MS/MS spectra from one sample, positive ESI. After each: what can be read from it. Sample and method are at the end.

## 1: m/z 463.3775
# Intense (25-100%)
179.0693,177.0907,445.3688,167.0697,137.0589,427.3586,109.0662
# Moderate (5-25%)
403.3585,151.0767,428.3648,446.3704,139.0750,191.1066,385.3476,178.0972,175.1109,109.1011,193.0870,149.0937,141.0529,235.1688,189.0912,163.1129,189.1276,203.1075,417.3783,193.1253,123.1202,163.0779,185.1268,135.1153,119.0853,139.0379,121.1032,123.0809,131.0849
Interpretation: Mass differences fit H2O to 445.3688, C2H4O2 to 403.3585. Fragment formulas: 179.0693 C10H11O3+, 177.0907 C11H13O2+. Likely formula C29H50O4 ([M+H]+, ion C29H51O4+). (p = 0.75). tR 478 s.
Possible structures for C29H50O4 [M+H]+ (probability): Alpha-Tocospiro A, CC(=O)C1(O)C(C)=C(C)C(=O)C12CCC(C)(CCCC(C)CCCC(C)CCCC(C)C)O2, p=28% | CC(=O)C12OC(C)(CCCC(C)CCCC(C)CCCC(C)C)CCC1(O)C(=O)C(C)=C2C, p=14% | CC1=C(C)C(=O)C2(CCC(C)(O)CCCC(C)CCCC(C)CCCC(C)C)OC2(C)C1=O, p=4% | CC1=C(C)C(=O)C2(CCC(C)(CCCC(C)CCCC(C)CCCC(C)C)O2)C(C)(O)C1=O, p=3% | none of these, p=51%

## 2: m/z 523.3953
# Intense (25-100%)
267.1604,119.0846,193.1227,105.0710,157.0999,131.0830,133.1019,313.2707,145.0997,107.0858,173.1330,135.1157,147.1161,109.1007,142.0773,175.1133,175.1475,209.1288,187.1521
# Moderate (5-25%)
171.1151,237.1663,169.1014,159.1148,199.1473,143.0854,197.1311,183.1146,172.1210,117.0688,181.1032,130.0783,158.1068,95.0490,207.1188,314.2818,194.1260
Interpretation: Small ions: 173.1330 C13H17+, 147.1161 C11H15+, 133.1019 C10H13+, 109.1007 C8H13+, 107.0858 C8H11+. No confident formula. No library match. tR 484 s.

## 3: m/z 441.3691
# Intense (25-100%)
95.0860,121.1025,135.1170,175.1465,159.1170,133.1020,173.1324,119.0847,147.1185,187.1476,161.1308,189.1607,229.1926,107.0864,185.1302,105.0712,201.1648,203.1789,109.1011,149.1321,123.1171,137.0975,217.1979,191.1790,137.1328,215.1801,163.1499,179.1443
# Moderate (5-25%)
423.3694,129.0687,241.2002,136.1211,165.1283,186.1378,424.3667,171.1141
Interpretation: Small ions: 173.1324 C13H17+, 159.1170 C12H15+, 135.1170 C10H15+, 119.0847 C9H11+, 95.0860 C7H11+. No confident formula. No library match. tR 484 s.

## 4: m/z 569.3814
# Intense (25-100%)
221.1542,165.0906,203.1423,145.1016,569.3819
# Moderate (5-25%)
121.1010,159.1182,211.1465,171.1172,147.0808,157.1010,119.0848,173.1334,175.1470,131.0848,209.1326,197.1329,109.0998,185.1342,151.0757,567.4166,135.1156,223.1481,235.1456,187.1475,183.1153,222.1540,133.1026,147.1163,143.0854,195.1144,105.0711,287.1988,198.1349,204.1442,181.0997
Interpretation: Likely formula C33H54O6 ([M+Na]+, ion C33H54NaO6+). This scan alone may not settle the call. (p = 0.91). tR 484 s.

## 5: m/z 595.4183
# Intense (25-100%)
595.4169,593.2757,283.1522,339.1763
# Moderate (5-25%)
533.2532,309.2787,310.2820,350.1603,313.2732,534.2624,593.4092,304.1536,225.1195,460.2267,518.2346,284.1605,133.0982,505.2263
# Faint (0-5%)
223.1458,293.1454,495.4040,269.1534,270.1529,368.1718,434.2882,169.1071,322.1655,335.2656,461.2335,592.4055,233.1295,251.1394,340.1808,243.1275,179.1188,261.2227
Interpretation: Likely formula C32H60O8 ([M+Na]+, ion C32H60NaO8+). tR 486 s.

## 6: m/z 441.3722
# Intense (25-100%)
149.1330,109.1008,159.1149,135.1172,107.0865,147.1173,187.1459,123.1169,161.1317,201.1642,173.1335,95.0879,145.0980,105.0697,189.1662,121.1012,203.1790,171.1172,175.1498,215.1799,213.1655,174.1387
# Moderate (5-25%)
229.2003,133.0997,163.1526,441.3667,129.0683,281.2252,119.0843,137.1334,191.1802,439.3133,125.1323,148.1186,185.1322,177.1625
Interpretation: Tentative composition C30H49O2+. This scan alone may not settle the call. (p = 0.85). tR 486 s.

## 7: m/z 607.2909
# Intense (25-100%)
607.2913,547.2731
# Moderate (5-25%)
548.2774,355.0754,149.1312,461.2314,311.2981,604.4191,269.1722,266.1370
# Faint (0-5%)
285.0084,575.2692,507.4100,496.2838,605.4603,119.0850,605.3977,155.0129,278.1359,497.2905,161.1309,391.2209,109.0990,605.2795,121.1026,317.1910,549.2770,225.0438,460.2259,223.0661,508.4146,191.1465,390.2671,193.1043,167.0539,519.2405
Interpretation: Mass differences fit C6H10O4 to 461.2314. Tentative composition C36H39N4O5+. This scan alone may not settle the call. tR 493 s.

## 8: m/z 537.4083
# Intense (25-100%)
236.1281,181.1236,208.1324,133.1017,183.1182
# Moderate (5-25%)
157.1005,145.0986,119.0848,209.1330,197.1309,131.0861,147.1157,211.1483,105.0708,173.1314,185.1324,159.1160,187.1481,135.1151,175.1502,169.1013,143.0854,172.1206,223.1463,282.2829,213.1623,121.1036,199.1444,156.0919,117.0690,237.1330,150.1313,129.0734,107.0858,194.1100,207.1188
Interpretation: Tentative composition C39H53O+. This scan alone may not settle the call. tR 495 s.

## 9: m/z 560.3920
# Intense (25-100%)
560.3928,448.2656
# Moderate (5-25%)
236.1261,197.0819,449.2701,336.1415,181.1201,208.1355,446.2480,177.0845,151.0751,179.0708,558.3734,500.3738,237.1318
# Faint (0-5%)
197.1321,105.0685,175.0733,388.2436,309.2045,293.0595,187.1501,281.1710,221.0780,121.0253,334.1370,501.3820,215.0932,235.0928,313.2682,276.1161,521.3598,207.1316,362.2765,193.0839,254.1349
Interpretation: Likely formula C31H55NO6 ([M+Na]+, ion C31H55NNaO6+). This scan alone may not settle the call. (p = 0.74). tR 496 s.

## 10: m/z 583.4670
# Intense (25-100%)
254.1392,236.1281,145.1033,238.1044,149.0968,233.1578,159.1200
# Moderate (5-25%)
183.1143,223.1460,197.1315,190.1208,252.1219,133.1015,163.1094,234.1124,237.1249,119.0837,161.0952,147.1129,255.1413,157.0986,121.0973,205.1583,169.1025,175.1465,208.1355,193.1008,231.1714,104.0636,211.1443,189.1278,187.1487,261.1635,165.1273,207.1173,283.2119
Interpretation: Small ions: 165.1273 C11H17O+, 149.0968 C10H13O+, 147.1129 C6H15N2O2+, 133.1015 C10H13+, 121.0973 C4H13N2O2+. No confident formula. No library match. tR 501 s.

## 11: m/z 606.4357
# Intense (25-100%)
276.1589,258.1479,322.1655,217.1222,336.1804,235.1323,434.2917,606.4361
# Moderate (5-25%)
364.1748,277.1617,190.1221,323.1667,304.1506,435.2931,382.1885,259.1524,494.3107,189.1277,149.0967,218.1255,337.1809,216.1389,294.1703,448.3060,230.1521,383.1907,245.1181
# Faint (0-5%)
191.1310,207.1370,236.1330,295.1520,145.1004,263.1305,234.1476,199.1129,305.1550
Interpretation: Tentative composition C35H60NO7+. This scan alone may not settle the call. (p = 0.77). tR 511 s.

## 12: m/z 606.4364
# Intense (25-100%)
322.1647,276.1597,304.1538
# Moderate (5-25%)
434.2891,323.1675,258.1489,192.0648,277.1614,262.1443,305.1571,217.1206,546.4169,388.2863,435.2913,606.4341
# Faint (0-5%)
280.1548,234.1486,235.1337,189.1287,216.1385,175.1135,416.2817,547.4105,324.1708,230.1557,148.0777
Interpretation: Tentative composition C35H60NO7+. This scan alone may not settle the call. (p = 0.80). tR 519 s.

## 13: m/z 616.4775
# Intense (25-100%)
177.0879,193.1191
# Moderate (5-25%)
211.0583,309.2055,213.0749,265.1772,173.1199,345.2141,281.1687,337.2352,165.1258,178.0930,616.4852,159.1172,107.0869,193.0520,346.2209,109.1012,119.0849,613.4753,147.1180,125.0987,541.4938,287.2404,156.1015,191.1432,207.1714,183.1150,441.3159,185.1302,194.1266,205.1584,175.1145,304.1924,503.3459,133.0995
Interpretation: Small ions: 159.1172 C12H15+, 119.0849 C9H11+, 109.1012 C8H13+. No confident formula. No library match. tR 522 s.

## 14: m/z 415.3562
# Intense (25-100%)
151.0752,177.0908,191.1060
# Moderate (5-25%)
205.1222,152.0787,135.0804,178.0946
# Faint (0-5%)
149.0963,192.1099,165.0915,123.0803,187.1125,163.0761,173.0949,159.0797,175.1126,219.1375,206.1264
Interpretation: Assigned ions: 177.0908 C11H13O2+, 151.0752 C9H11O2+. Tentative composition C28H47O2+. Likely class: Prenol lipids. (p = 0.87). tR 530 s.
Possible structures for C28H46O2 [M+H]+ (probability): CC(C)=CCCC(C)CCCC(C)CCCC1(C)CCc2cc(O)c(C)c(C)c2O1, p=28% | CC(C)=CCCC(C)CCCC(C)CCCC1(C)CCc2c(C)c(O)cc(C)c2O1, p=13% | none of these, p=59%

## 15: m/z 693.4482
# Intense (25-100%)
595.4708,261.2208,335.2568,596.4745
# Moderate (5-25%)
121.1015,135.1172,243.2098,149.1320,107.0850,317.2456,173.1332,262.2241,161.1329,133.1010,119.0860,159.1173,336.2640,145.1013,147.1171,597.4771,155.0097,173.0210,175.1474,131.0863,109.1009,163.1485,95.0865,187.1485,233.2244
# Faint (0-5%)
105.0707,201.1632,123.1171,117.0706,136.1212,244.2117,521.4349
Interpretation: Mass differences fit H3PO4 to 595.4708. Fragment formulas: 595.4708 C39H63O4+, 335.2568 C21H35O3+, 261.2208 C18H29O+, 243.2098 C18H27+, 135.1172 C10H15+, 121.1015 C9H13+. Likely the lipid PA 36:6 (C39H65O8P, [M+H]+). (p = 0.74). tR 538 s.

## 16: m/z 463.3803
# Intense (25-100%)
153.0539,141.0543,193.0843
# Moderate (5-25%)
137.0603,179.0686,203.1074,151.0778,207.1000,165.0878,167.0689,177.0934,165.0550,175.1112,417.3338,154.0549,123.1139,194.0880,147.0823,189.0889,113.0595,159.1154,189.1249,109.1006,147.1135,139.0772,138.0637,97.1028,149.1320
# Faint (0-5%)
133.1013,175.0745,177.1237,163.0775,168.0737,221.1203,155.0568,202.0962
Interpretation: Tentative composition C29H51O4+. This scan alone may not settle the call. (p = 0.80). tR 540 s.
Possible structures for C29H50O4 [M+H]+ (probability): Alpha-Tocospiro A, CC(=O)C1(O)C(C)=C(C)C(=O)C12CCC(C)(CCCC(C)CCCC(C)CCCC(C)C)O2, p=14% | CC1=C(C)C2(OO)OC(C)(CCCC(C)CCCC(C)CCCC(C)C)CCC2=C(C)C1=O, p=6% | CC(=O)C12OC(C)(CCCC(C)CCCC(C)CCCC(C)C)CCC1(O)C(=O)C(C)=C2C, p=5% | none of these, p=75%

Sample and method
Source: Acer (maple)
Mass spectrometer: maXis
Material: maple leaves
Method: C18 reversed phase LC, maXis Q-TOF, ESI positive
Extract: dichloromethane-methanol (2:1)
Dataset: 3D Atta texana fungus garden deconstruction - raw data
